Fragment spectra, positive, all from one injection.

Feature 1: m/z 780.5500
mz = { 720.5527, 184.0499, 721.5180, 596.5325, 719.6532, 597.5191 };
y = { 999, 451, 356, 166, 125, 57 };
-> The ion is C44H79NO8P+. This scan alone may not settle the call. It comes off at 17.0 min.

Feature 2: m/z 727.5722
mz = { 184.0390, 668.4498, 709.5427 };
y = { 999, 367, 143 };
ann = ["C11H6NO2+", "", ""]
-> Likely formula C41H79N2O6P ([M+H]+, ion C41H80N2O6P+). Likely class: Sphingolipids. This scan alone may not settle the call. Estimated probability 0.83. It comes off at 17.0 min.

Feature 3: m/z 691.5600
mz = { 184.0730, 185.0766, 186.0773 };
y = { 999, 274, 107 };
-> Reads as inorganic or metal-containing ion. This scan alone may not settle the call. Estimated probability 0.78. It comes off at 17.0 min.

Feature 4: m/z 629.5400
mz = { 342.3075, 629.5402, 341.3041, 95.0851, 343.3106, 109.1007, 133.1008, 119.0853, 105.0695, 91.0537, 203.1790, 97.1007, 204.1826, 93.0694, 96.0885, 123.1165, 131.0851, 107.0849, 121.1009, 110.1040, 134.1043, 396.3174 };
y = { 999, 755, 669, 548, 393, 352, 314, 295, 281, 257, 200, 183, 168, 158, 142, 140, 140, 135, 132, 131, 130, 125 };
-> Tentative composition C41H71O4+. The selected precursor is its M+2 isotope peak. Estimated probability 0.76. It comes off at 17.2 min.

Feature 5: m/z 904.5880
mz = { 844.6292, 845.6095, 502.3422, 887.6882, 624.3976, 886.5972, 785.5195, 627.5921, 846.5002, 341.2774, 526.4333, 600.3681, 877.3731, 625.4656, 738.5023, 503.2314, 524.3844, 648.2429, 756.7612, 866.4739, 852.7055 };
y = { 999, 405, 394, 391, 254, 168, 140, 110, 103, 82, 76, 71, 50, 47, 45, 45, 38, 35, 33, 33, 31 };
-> Tentative composition C47H87NO13P+. This scan alone may not settle the call. Much of the strong signal is not assigned to this ion. It comes off at 17.3 min.

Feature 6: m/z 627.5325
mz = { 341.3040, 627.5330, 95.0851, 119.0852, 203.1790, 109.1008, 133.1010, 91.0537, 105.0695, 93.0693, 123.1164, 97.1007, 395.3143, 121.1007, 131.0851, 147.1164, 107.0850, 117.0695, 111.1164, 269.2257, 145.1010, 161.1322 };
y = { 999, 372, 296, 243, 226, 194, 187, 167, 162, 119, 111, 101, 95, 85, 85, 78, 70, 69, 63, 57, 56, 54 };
ann = ["C21H41O3+", "precursor", "C7H11+", "C9H11+", "C15H23+", "C8H13+", "C10H13+", "C7H7+", "C8H9+", "C7H9+", "C9H15+", "C7H13+", "C24H43O4+", "C9H13+", "C10H11+", "C11H15+", "C8H11+", "C9H9+", "C8H15+", "C20H29+", "C11H13+", "C12H17+"]
-> Tentative composition C41H71O4+. It comes off at 17.3 min.

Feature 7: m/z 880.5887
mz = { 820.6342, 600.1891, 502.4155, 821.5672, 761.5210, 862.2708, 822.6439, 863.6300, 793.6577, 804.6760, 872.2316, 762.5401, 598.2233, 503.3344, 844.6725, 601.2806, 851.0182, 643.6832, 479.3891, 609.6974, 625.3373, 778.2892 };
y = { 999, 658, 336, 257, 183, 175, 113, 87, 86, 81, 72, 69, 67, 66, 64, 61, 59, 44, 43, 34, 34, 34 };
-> Tentative composition C45H87NO13P+. This scan alone may not settle the call. Much of the strong signal is not assigned to this ion. It comes off at 17.4 min.

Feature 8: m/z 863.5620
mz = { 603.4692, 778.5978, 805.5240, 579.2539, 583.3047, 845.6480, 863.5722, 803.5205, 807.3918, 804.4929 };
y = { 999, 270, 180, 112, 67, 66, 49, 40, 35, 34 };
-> Tentative composition C45H84O13P+. This scan alone may not settle the call. It comes off at 17.4 min.

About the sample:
Sample origin: Homo sapiens
Mass spectrometer: LTQ Velos ETD
Material: blood plasma
Clinical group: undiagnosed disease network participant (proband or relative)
Method: LC-MS/MS lipidomics, positive mode
Title: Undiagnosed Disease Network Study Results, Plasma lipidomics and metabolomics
